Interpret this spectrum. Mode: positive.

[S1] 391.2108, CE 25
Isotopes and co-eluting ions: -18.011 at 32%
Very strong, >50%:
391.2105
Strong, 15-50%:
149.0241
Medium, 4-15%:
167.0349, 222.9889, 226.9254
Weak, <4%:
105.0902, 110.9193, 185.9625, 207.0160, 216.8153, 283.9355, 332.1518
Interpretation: Best ion formula, uncertain: C20H32NaO6+. (p = 0.70). tR 69 s.
Peak formulas, by exact mass: m/z 149.0241 C8H5O3+ | m/z 167.0349 C8H7O4+ | m/z 391.2105 precursor

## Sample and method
Organism: Mus musculus
Acquired on: Thermo Q Exactive Plus Orbitrap
Study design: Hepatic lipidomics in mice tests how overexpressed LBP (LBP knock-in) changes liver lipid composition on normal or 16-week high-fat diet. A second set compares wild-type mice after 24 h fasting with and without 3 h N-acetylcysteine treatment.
This injection: treatment: high-fat diet; material: liver; genotype: LBP overexpression knock-in (LBP KI/KI); time: 16 weeks; method: positive mode, reversed phase C18
Data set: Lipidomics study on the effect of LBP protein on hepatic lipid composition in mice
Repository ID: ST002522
